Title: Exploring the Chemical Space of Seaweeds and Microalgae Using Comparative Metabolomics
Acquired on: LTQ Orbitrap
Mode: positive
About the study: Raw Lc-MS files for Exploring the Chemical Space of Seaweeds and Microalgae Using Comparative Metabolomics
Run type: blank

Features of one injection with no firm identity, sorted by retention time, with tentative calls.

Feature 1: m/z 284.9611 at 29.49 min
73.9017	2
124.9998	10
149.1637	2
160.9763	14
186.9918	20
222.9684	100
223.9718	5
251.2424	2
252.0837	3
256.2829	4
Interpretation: Tentatively Tris(2-chloroethyl) phosphate, O=P(OCCCl)(OCCCl)OCCCl or a related isomer (C6H12Cl3O4P, [M+H]+).
Structure candidates for C6H12Cl3O4P [M+H]+, most likely first: Tris(2-chloroethyl) phosphate, O=P(OCCCl)(OCCCl)OCCCl (43%); something else (57%)

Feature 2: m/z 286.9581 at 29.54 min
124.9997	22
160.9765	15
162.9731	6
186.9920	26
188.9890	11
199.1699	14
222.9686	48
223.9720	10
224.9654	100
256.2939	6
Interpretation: Tentative composition C6H13Cl3O4P+. What was isolated is the M+2 isotope of that ion.

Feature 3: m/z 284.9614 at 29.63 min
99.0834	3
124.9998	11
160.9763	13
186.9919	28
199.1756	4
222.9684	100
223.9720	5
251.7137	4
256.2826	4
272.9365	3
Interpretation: Tentative composition C6H13Cl3O4P+. This spectrum alone may not be enough to confirm it.
Structure candidates for C6H12Cl3O4P [M+H]+, most likely first: Tris(2-chloroethyl) phosphate, O=P(OCCCl)(OCCCl)OCCCl (51%); something else (49%)

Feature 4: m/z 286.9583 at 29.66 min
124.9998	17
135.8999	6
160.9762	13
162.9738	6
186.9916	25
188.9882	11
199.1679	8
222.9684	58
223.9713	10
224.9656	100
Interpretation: Reads as inorganic or metal-containing ion.

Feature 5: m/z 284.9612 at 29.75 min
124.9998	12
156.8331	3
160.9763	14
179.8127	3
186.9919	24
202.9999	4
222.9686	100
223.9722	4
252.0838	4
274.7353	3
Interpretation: Tentative composition C6H13Cl3O4P+. This spectrum alone may not be enough to confirm it.
Structure candidates for C6H12Cl3O4P [M+H]+, most likely first: Tris(2-chloroethyl) phosphate, O=P(OCCCl)(OCCCl)OCCCl (51%); something else (49%)

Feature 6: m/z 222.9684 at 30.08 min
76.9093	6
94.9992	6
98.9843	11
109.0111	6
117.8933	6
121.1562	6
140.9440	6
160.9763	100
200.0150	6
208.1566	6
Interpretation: Tentatively Bis(2-chloroethyl) phosphate, O=P(O)(OCCCl)OCCCl (C4H9Cl2O4P, [M+H]+). Likely class: Organic phosphoric acids and derivatives. A better scan would help confirm this.
Structure candidates for C4H9Cl2O4P [M+H]+, most likely first: Bis(2-chloroethyl) phosphate, O=P(O)(OCCCl)OCCCl (66%); something else (34%)

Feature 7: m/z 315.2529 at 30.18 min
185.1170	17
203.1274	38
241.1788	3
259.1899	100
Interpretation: Peaks explained: 259.1899 C14H27O4+, 203.1274 C10H19O4+, 185.1170 C10H17O3+. Likely Dibutyl sebacate, CCCCOC(=O)CCCCCCCCC(=O)OCCCC (C18H34O4, [M+H]+). Likely class: Fatty Acyls.
Structure candidates for C18H34O4 [M+H]+, most likely first: Dibutyl sebacate, CCCCOC(=O)CCCCCCCCC(=O)OCCCC (87%); something else (13%)

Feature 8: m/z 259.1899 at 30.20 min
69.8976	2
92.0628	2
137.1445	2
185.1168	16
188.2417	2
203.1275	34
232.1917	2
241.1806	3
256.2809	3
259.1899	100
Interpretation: Ion C14H27O4+, likely [M+H]+ of C14H26O4; structure open. A better scan would help confirm this.
Structure candidates for C14H26O4 [M+H]+, most likely first: dibutyladipate, CCCCOC(=O)CCCCC(=O)OCCCC (8%); Diisobutyl adipate, CC(C)COC(=O)CCCCC(=O)OCC(C)C (4%); 10-butoxy-10-oxodecanoic acid, CCCCOC(=O)CCCCCCCCC(=O)O (in silico) (3%); something else (85%)

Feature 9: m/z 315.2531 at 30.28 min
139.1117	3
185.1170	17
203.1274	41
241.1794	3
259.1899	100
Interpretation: Peaks explained: 259.1899 C14H27O4+, 203.1274 C10H19O4+, 185.1170 C10H17O3+. Likely Dibutyl sebacate, CCCCOC(=O)CCCCCCCCC(=O)OCCCC (C18H34O4, [M+H]+). Likely class: Fatty Acyls.
Structure candidates for C18H34O4 [M+H]+, most likely first: Dibutyl sebacate, CCCCOC(=O)CCCCCCCCC(=O)OCCCC (87%); something else (13%)

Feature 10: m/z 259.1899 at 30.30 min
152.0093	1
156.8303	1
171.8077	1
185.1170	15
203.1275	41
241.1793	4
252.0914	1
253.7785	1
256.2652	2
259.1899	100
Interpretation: Ion C14H27O4+, likely [M+H]+ of C14H26O4; structure open. A better scan would help confirm this.
Structure candidates for C14H26O4 [M+H]+, most likely first: dibutyladipate, CCCCOC(=O)CCCCC(=O)OCCCC (7%); Diisobutyl adipate, CC(C)COC(=O)CCCCC(=O)OCC(C)C (3%); 10-butoxy-10-oxodecanoic acid, CCCCOC(=O)CCCCCCCCC(=O)O (in silico) (3%); something else (87%)

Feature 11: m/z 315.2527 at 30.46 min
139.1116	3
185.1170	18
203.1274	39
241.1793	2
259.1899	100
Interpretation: Fragment formulas: 259.1899 C14H27O4+, 203.1274 C10H19O4+, 185.1170 C10H17O3+. Likely Dibutyl sebacate, CCCCOC(=O)CCCCCCCCC(=O)OCCCC (C18H34O4, [M+H]+). Likely class: Fatty Acyls.
Structure candidates for C18H34O4 [M+H]+, most likely first: Dibutyl sebacate, CCCCOC(=O)CCCCCCCCC(=O)OCCCC (87%); something else (13%)

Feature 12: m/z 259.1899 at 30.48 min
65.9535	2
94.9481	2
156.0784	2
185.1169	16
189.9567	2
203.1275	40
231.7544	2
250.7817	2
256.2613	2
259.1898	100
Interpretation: Ion C14H27O4+, likely [M+H]+ of C14H26O4; structure open. A better scan would help confirm this.
Structure candidates for C14H26O4 [M+H]+, most likely first: dibutyladipate, CCCCOC(=O)CCCCC(=O)OCCCC (7%); Diisobutyl adipate, CC(C)COC(=O)CCCCC(=O)OCC(C)C (3%); 10-butoxy-10-oxodecanoic acid, CCCCOC(=O)CCCCCCCCC(=O)O (in silico) (3%); something else (87%)

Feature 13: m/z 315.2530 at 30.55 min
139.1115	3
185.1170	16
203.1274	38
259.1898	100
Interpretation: Likely Dibutyl sebacate, CCCCOC(=O)CCCCCCCCC(=O)OCCCC (C18H34O4, [M+H]+). Likely class: Fatty Acyls.
Structure candidates for C18H34O4 [M+H]+, most likely first: Dibutyl sebacate, CCCCOC(=O)CCCCCCCCC(=O)OCCCC (87%); something else (13%)

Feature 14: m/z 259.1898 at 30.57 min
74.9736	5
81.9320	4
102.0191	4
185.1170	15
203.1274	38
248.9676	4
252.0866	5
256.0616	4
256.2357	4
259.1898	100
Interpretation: Tentative composition C14H27O4+. A better scan would help confirm this.

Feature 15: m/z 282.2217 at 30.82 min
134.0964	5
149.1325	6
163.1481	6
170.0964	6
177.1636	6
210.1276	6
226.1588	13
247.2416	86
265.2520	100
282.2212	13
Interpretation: Assigned ions: 226.1588 C16H20N+, 210.1276 C15H16N+, 170.0964 C12H12N+, 163.1481 C12H19+. Ion C20H28N+, likely [M+H]+ of C20H27N; structure open. Much of the strong signal is not assigned to this ion.

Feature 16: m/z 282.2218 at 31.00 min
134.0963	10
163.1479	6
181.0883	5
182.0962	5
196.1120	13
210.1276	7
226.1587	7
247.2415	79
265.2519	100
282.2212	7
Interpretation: Assigned ions: 226.1587 C16H20N+, 210.1276 C15H16N+, 196.1120 C14H14N+, 134.0963 C9H12N+. Ion C20H28N+, likely [M+H]+ of C20H27N; structure open. Much of the strong signal is not assigned to this ion.

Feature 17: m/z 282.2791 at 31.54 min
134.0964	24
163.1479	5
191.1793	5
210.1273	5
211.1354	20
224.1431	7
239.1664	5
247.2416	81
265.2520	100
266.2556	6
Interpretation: Composition C18H36NO+; not identified further. A better scan would help confirm this.

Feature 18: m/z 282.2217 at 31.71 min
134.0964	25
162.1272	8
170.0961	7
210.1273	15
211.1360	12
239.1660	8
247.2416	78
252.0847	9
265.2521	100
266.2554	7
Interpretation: Tentative composition C20H28N+. A better scan would help confirm this. Much of the strong signal is not assigned to this ion.

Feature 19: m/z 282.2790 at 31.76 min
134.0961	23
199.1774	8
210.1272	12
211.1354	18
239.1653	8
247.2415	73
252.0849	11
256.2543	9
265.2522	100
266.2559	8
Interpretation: Composition C18H36NO+; not identified further. A better scan would help confirm this.

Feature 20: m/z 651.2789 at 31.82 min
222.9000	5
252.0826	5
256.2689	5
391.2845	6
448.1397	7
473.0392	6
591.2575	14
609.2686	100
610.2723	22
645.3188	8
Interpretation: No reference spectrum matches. Formula: undetermined. Precursor loses C2H2O to 609.2686, C2H4O2 to 591.2575.

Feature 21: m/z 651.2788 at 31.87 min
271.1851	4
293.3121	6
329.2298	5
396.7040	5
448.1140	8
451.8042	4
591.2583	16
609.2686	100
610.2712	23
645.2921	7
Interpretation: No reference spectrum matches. Formula: undetermined. Precursor loses C2H2O to 609.2686, C2H4O2 to 591.2583.

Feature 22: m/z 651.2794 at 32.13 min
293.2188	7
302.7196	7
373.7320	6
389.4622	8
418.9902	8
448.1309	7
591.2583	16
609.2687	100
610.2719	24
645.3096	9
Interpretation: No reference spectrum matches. Formula: undetermined. Precursor loses C2H2O to 609.2687, C2H4O2 to 591.2583.

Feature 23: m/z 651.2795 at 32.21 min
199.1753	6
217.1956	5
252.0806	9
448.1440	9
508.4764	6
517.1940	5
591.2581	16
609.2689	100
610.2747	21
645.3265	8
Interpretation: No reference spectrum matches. Formula: undetermined. Precursor loses C2H2O to 609.2689, C2H4O2 to 591.2581.

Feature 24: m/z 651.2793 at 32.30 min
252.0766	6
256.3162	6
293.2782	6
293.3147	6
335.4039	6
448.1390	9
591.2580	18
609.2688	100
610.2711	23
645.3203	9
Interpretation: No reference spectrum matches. Formula: undetermined. Precursor loses C2H2O to 609.2688, C2H4O2 to 591.2580.

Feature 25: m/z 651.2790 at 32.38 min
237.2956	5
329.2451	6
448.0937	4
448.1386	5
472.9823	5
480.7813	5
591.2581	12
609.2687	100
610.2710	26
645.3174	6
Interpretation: Peaks explained: 609.2687 C33H38N4NaO6+, 591.2581 C33H36N4NaO5+, 448.1386 C25H22NO7+. Tentative composition C35H40N4NaO7+.

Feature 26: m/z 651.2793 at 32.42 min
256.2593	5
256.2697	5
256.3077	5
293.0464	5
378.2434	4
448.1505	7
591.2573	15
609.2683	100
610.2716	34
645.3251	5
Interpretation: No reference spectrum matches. Formula: undetermined. Precursor loses C2H2O to 609.2683, C2H4O2 to 591.2573.

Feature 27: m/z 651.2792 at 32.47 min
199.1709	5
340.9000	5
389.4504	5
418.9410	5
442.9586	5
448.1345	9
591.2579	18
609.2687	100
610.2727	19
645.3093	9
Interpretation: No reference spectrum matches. Formula: undetermined. Precursor loses C2H2O to 609.2687, C2H4O2 to 591.2579.

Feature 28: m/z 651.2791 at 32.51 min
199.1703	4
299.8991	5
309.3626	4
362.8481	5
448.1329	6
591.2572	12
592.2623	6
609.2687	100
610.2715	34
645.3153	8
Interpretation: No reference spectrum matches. Formula: undetermined. Precursor loses C2H2O to 609.2687, C2H4O2 to 591.2572.

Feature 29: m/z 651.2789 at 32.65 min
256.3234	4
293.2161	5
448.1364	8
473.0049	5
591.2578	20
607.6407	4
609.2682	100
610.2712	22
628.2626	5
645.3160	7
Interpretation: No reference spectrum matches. Formula: undetermined. Precursor loses C2H2O to 609.2682, C2H4O2 to 591.2578.

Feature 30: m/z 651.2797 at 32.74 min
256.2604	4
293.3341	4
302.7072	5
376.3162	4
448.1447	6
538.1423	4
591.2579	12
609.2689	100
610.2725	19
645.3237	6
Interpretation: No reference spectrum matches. Formula: undetermined. Precursor loses C2H2O to 609.2689, C2H4O2 to 591.2579.
